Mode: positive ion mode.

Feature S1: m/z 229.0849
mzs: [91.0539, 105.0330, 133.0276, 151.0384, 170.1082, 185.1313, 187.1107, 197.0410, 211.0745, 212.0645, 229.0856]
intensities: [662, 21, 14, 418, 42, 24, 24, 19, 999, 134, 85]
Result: Tentatively 5-benzyl-2-hydroxybenzoic acid, O=C(O)c1cc(Cc2ccccc2)ccc1O (C14H12O3, [M+H]+). Likely class: Benzene and substituted derivatives. (p = 0.63). Elutes at 8.4 min.
Peak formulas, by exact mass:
229.0856 precursor
211.0745 C14H11O2+ (loss of H2O)
151.0384 C8H7O3+ (loss of C6H6)
91.0539 C7H7+
Possible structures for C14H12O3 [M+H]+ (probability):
5-benzyl-2-hydroxybenzoic acid, O=C(O)c1cc(Cc2ccccc2)ccc1O, p=63%
3-benzyl-2-hydroxybenzoic acid, O=C(O)c1cccc(Cc2ccccc2)c1O, p=4%
other, p=33%

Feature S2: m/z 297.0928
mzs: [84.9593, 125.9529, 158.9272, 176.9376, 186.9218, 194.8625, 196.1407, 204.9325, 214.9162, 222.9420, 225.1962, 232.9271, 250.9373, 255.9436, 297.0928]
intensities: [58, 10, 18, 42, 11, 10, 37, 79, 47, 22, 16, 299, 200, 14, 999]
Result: Reads as inorganic or metal-containing ion. (p = 0.80). Elutes at 8.4 min.

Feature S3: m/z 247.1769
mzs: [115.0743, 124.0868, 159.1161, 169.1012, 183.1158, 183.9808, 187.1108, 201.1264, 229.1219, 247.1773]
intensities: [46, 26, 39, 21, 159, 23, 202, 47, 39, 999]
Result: The ion is C13H24N2NaO+. This ion alone may not settle the call. Elutes at 8.5 min.

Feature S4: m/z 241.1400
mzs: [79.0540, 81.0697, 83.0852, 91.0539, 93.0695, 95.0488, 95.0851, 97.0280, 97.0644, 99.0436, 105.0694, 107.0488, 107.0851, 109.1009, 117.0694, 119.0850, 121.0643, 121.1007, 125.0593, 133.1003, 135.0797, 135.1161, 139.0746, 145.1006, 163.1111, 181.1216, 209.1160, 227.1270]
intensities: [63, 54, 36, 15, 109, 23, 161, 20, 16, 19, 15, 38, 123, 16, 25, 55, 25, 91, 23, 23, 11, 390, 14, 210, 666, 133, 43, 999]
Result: Not annotated. Elutes at 8.6 min.

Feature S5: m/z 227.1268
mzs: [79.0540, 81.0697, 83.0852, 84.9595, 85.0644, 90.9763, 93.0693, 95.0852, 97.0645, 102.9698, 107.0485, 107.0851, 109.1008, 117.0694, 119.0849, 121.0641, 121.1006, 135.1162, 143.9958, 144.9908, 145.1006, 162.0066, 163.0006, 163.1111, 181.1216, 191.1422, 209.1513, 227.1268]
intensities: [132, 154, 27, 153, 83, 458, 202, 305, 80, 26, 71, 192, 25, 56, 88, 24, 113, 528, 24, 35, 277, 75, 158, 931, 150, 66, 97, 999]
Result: Likely formula C12H18O4 ([M+H]+, ion C12H19O4+). (p = 0.87). Elutes at 8.6 min.
Peak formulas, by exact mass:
227.1268 precursor
181.1216 C11H17O2+ (loss of CH2O2)
163.1111 C11H15O+ (loss of CH2O2 + H2O)
145.1006 C11H13+ (loss of CH6O4)
135.1162 C10H15+ (loss of C2H4O4)
121.1006 C9H13+
119.0849 C9H11+
117.0694 C9H9+
107.0851 C8H11+
107.0485 C7H7O+
97.0645 C6H9O+
95.0852 C7H11+
93.0693 C7H9+
85.0644 C5H9O+
81.0697 C6H9+
79.0540 C6H7+

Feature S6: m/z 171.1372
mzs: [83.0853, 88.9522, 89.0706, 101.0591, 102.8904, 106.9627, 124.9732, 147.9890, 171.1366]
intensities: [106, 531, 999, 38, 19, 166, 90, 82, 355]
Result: Likely formula C10H18O2 ([M+H]+, ion C10H19O2+). Some main peaks are unassigned, so the spectrum may be mixed. Elutes at 8.6 min.

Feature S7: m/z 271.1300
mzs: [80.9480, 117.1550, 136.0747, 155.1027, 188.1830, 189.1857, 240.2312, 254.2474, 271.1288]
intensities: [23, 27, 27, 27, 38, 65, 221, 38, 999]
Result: The ion is C15H20NaO3+. This ion alone may not settle the call. Elutes at 8.7 min.

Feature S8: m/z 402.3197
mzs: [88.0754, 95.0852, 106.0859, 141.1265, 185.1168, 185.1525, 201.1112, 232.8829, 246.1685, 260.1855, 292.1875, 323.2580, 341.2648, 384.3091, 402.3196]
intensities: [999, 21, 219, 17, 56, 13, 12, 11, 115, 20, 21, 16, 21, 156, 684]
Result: A weak lead: FA 18:1;O2 amide of diethanolamine, C22H43NO5, [M+H]+. (p = 0.60). Elutes at 8.7 min.
Peak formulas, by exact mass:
402.3196 precursor
384.3091 C22H42NO4+ (loss of H2O)
246.1685 C12H24NO4+
185.1168 C10H17O3+
106.0859 C4H12NO2+
88.0754 C4H10NO+

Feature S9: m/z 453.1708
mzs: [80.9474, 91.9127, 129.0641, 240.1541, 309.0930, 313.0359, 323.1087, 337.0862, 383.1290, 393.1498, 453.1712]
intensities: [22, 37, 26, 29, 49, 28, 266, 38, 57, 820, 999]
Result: Ion formula probably C20H30NaO10+. (p = 0.71). Elutes at 8.8 min.
Peak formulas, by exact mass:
453.1712 precursor
393.1498 C18H26NaO8+ (loss of C2H4O2)
383.1290 C16H24NaO9+ (loss of C4H6O)
323.1087 C14H20NaO7+
309.0930 C13H18NaO7+

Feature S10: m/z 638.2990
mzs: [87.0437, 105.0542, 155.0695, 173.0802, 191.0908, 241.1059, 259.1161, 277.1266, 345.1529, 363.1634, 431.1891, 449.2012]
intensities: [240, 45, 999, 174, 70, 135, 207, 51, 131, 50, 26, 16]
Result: Likely CC(O)CC(=O)OC(C)CC(=O)OC(C)CC(=O)OC(C)CC(=O)OC(C)CC(=O)OC(C)CC(=O)OC(C)CC(=O)O (C28H44O15, [M+NH4]+). Likely class: Carboxylic acids and derivatives. (p = 0.75). Elutes at 8.8 min.
Peak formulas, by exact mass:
363.1634 C16H27O9+
345.1529 C16H25O8+
277.1266 C12H21O7+
259.1161 C12H19O6+
241.1059 C12H17O5+
191.0908 C8H15O5+
173.0802 C8H13O4+
155.0695 C8H11O3+
105.0542 C4H9O3+
87.0437 C4H7O2+
Possible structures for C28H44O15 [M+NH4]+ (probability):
CC(O)CC(=O)OC(C)CC(=O)OC(C)CC(=O)OC(C)CC(=O)OC(C)CC(=O)OC(C)CC(=O)OC(C)CC(=O)O, p=75%
other, p=25%

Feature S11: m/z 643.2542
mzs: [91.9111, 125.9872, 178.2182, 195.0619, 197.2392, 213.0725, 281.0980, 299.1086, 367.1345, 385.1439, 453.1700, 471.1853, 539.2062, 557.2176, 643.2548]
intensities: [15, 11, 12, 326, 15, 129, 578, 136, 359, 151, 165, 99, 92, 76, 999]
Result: Likely CC(O)CC(=O)OC(C)CC(=O)OC(C)CC(=O)OC(C)CC(=O)OC(C)CC(=O)OC(C)CC(=O)OC(C)CC(=O)O (C28H44O15, [M+Na]+). Likely class: Carboxylic acids and derivatives. (p = 0.80). Elutes at 8.8 min.
Peak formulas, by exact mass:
643.2548 precursor
557.2176 C24H38NaO13+ (loss of C4H6O2)
539.2062 C24H36NaO12+
471.1853 C22H31O11+
453.1700 C20H30NaO10+
367.1345 C16H24NaO8+
299.1086 C12H20NaO7+
281.0980 C12H18NaO6+
213.0725 C8H14NaO5+
195.0619 C8H12NaO4+
Possible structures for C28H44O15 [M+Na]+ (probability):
CC(O)CC(=O)OC(C)CC(=O)OC(C)CC(=O)OC(C)CC(=O)OC(C)CC(=O)OC(C)CC(=O)OC(C)CC(=O)O, p=80%
other, p=20%

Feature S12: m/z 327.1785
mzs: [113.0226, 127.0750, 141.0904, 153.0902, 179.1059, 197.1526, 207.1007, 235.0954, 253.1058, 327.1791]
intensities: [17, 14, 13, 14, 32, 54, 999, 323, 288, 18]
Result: Likely formula C17H26O6 ([M+H]+, ion C17H27O6+). (p = 0.87). Elutes at 8.8 min.
Peak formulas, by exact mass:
327.1791 precursor
253.1058 C13H17O5+ (loss of C4H10O)
207.1007 C12H15O3+
197.1526 C12H21O2+

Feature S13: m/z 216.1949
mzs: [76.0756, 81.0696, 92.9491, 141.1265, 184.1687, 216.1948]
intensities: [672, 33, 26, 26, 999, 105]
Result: Tentatively N-(2-methoxyethyl)nonanamide, CCCCCCCCC(=O)NCCOC (C12H25NO2, [M+H]+). Likely class: Fatty Acyls. (p = 0.54). Elutes at 8.8 min.
Peak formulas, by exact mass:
216.1948 precursor
184.1687 C11H22NO+ (loss of CH4O)
76.0756 C3H10NO+
Possible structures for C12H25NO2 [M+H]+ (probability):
N-(2-methoxyethyl)nonanamide, CCCCCCCCC(=O)NCCOC, p=54%
other, p=46%

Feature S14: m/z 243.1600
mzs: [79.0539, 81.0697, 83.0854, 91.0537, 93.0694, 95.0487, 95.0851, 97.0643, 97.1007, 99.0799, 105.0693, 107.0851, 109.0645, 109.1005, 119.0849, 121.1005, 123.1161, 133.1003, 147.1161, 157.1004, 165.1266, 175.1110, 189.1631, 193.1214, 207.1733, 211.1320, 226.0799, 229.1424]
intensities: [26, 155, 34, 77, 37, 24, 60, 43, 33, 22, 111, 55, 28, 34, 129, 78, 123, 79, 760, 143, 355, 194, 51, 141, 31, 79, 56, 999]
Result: By mass alone: 165.1266 C11H17O+, 123.1161 C9H15+, 121.1005 C9H13+, 107.0851 C8H11+, 95.0851 C7H11+, 81.0697 C6H9+. Elutes at 8.9 min.

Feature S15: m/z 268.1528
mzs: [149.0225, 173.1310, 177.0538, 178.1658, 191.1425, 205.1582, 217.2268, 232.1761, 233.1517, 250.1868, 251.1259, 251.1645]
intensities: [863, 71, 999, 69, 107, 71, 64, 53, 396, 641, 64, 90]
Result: Likely formula C14H18O4 ([M+NH4]+, ion C14H22NO4+). Some main peaks are unassigned, so the spectrum may be mixed. Elutes at 8.9 min.

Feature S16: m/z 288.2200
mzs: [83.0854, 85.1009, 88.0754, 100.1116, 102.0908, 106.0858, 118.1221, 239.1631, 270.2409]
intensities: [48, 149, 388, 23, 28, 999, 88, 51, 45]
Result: By mass alone: 88.0754 C4H10NO+, 85.1009 C6H13+. Elutes at 8.9 min.

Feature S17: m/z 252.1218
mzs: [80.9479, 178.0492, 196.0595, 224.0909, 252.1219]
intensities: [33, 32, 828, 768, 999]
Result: Likely CCOC(=O)c1cc(C(=O)OCC)c(C)nc1C (C13H17NO4, [M+H]+). Likely class: Pyridines and derivatives. (p = 0.73). Elutes at 8.9 min.
Peak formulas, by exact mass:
252.1219 precursor
224.0909 C11H14NO4+ (loss of C2H4)
196.0595 C9H10NO4+ (loss of C4H8)
Possible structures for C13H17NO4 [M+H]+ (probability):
CCOC(=O)c1cc(C(=O)OCC)c(C)nc1C, p=73%
diethyl 2-ethylpyridine-3,5-dicarboxylate, CCOC(=O)c1cnc(CC)c(C(=O)OCC)c1, p=8%
other, p=19%

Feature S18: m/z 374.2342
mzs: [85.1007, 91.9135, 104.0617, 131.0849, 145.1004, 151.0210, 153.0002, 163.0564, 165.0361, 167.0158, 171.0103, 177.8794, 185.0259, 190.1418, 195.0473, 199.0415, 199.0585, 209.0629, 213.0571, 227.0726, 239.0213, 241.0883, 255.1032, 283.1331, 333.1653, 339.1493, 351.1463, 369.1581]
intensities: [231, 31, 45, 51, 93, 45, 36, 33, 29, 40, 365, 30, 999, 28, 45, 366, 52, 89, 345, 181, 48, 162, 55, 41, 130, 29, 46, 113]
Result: Tentative formulas, best first: C19H36NO4S+ (49% of fragment height). By mass alone: 145.1004 C11H13+, 131.0849 C10H11+, 85.1007 C6H13+. Elutes at 9.0 min.

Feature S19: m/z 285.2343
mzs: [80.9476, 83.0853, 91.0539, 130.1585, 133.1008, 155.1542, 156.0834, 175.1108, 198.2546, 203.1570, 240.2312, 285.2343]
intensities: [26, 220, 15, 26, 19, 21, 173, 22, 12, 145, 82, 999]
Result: Ion formula probably C16H33N2S+. (p = 0.86). Elutes at 9.0 min.
Peak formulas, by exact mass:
285.2343 precursor
203.1570 C10H23N2S+ (loss of C6H10)
156.0834 C8H14NS+
155.1542 C9H19N2+
133.1008 C10H13+
130.1585 C8H20N+
91.0539 C7H7+
83.0853 C6H11+
Possible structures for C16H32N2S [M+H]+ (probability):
CCCCN(CCCC)C(=NC1CCCCC1)SC (in silico), p=13%
other, p=87%

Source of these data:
Mass spectrometer: Q Exactive
Method: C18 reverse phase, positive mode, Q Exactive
Run type: blank
Study: Soil DOM
MassIVE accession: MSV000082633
